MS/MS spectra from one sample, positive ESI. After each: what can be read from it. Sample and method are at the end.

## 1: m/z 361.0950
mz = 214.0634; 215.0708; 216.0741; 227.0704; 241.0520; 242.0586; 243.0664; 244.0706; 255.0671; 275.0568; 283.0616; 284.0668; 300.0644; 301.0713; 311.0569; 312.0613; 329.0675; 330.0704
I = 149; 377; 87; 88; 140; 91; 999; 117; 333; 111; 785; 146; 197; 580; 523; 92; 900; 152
Best ion formula, uncertain: C18H17O8+. Eluted at 277 s.
Annotated peaks: 215.0708 C13H11O3+ (C5H6O5 lost); 227.0704 C14H11O3+ (C4H6O5 lost); 243.0664 C14H11O4+ (C4H6O4 lost); 255.0671 C15H11O4+ (C3H6O4 lost); 275.0568 C14H11O6+ (C4H6O2 lost); 283.0616 C16H11O5+ (C2H6O3 lost); 301.0713 C16H13O6+ (C2H4O2 lost); 311.0569 C17H11O6+ (CH6O2 lost); 329.0675 C17H13O7+ (CH4O lost)

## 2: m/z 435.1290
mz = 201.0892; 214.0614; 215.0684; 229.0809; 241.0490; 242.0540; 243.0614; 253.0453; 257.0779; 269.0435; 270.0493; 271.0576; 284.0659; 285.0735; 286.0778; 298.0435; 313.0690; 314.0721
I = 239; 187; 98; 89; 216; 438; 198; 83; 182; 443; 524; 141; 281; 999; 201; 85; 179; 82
C21H23O10+; most likely C21H22O10 as [M+H]+. No structure assigned. Eluted at 212 s.
Annotated peaks: 201.0892 C13H13O2+; 215.0684 C13H11O3+; 241.0490 C14H9O4+ (C7H14O6 lost); 257.0779 C15H13O4+ (C6H10O6 lost); 269.0435 C15H9O5+ (C6H14O5 lost); 271.0576 C15H11O5+ (C6H12O5 lost); 285.0735 C16H13O5+ (C5H10O5 lost); 313.0690 C17H13O6+ (C4H10O4 lost)

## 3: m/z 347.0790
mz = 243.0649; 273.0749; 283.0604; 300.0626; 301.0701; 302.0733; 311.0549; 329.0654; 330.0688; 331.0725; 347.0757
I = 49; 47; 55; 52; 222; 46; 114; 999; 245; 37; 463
C17H15O8+; most likely C17H14O8 as [M+H]+. No structure assigned. Eluted at 212 s.
Annotated peaks: 243.0649 C14H11O4+ (C3H4O4 lost); 273.0749 C15H13O5+ (C2H2O3 lost); 283.0604 C16H11O5+ (CH2O2 + H2O lost); 301.0701 C16H13O6+ (CH2O2 lost); 311.0549 C17H11O6+ (2 H2O lost); 329.0654 C17H13O7+ (H2O lost); 347.0757 precursor
Structure candidates for C17H14O8 [M+H]+, most likely first: Aflatoxin G2a, COc1cc2c(c3oc(=O)c4c(c13)CCOC4=O)C1CC(O)OC1O2 0.06; Aflatoxin Q2a, COc1cc2c(c3oc(=O)c4c(c13)C(O)CC4=O)C1CC(O)OC1O2 0.05; COc1cc2c(c3oc(=O)c4c(c13)CCOC4=O)C1C(O)COC1O2 0.04; Aflatoxin B1 diol, COc1cc2c(c3oc(=O)c4c(c13)CCC4=O)C1C(O2)OC(O)C1O 0.03; something else 0.82

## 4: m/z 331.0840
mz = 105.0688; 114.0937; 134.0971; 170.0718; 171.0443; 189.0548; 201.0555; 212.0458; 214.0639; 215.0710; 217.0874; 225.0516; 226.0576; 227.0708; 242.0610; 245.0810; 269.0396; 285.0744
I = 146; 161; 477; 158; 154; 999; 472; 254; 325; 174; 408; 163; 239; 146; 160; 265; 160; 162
Best ion formula, uncertain: C17H15O7+. Eluted at 268 s.
Annotated peaks: 105.0688 C8H9+; 171.0443 C11H7O2+ (C6H8O5 lost); 189.0548 C11H9O3+ (C6H6O4 lost); 201.0555 C12H9O3+ (C5H6O4 lost); 215.0710 C13H11O3+ (C4H4O4 lost); 217.0874 C13H13O3+ (C4H2O4 lost); 225.0516 C14H9O3+ (C3H6O4 lost); 227.0708 C14H11O3+ (C3H4O4 lost); 245.0810 C14H13O4+ (C3H2O3 lost); 285.0744 C16H13O5+ (CH2O2 lost)

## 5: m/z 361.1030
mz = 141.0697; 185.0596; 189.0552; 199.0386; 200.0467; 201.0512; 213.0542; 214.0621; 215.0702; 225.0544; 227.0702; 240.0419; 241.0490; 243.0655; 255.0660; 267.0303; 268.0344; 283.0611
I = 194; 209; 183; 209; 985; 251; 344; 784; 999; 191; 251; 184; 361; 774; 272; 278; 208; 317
Likely metal adduct ion. Eluted at 275 s.

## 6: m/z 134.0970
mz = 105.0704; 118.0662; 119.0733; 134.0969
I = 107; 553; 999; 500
Ion formula C9H12N+; adduct and structure open. Eluted at 262 s.
Annotated peaks: 105.0704 C8H9+ (CH3N lost); 118.0662 C8H8N+ (CH4 lost); 134.0969 precursor
Structure candidates for C9H13NO [M+H-H2O]+, most likely first: Halostachine, CNCC(O)c1ccccc1 0.30; something else 0.70

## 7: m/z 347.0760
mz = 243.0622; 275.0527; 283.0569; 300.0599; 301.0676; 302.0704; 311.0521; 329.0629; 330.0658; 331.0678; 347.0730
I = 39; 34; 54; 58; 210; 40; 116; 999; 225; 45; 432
C17H15O8+; most likely C17H14O8 as [M+H]+. No structure assigned. Eluted at 215 s.
Annotated peaks: 283.0569 C16H11O5+ (CH2O2 + H2O lost); 301.0676 C16H13O6+ (CH2O2 lost); 311.0521 C17H11O6+ (2 H2O lost); 329.0629 C17H13O7+ (H2O lost); 347.0730 precursor
Structure candidates for C17H14O8 [M+H]+, most likely first: Aflatoxin G2a, COc1cc2c(c3oc(=O)c4c(c13)CCOC4=O)C1CC(O)OC1O2 0.06; Aflatoxin Q2a, COc1cc2c(c3oc(=O)c4c(c13)C(O)CC4=O)C1CC(O)OC1O2 0.05; COc1cc2c(c3oc(=O)c4c(c13)CCOC4=O)C1C(O)COC1O2 0.04; Aflatoxin B1 diol, COc1cc2c(c3oc(=O)c4c(c13)CCC4=O)C1C(O2)OC(O)C1O 0.03; something else 0.82

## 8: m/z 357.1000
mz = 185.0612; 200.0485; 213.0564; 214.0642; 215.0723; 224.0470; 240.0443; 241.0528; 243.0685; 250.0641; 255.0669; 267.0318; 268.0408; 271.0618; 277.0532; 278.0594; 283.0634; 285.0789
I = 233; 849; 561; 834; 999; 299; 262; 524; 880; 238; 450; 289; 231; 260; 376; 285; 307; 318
Best ion formula, uncertain: C19H17O7+. Eluted at 277 s.
Annotated peaks: 185.0612 C12H9O2+ (C7H8O5 lost); 213.0564 C13H9O3+ (C6H8O4 lost); 215.0723 C13H11O3+ (C6H6O4 lost); 255.0669 C15H11O4+ (C4H6O3 lost); 271.0618 C15H11O5+ (C4H6O2 lost)

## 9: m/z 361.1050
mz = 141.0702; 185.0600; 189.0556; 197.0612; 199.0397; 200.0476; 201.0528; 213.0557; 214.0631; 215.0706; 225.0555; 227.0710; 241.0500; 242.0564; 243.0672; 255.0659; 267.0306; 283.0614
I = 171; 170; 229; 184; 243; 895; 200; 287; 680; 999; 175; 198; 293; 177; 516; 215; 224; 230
Likely metal adduct ion. Eluted at 279 s.

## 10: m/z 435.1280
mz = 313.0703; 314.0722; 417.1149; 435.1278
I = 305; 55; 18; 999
Best ion formula, uncertain: C21H23O10+. A better scan would help confirm this. Eluted at 214 s.
Annotated peaks: 313.0703 C17H13O6+ (C4H10O4 lost); 417.1149 C21H21O9+ (H2O lost); 435.1278 precursor

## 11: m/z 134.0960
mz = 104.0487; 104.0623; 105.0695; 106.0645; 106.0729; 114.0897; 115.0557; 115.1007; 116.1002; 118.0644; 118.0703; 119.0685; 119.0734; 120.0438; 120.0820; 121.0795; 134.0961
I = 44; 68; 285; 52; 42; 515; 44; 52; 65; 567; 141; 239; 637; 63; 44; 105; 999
C9H12N+; most likely C9H11N as [M+H]+. No structure assigned. Eluted at 259 s.
Annotated peaks: 104.0487 C7H6N+ (C2H6 lost); 105.0695 C8H9+ (CH3N lost); 106.0645 C7H8N+ (C2H4 lost); 118.0644 C8H8N+ (CH4 lost); 120.0820 C8H10N+ (CH2 lost); 134.0961 precursor

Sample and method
Species named by the depositors: Fungi
Acquired on: Xevo G2-S QTof
Method: Xevo G2-S QTof, ESI positive, reverse phase C18
Extract: ethyl acetate (100%)
Material: fungal culture
Medium: solid medium
Data set: Fungi from Brazilian amazon - MMSRG
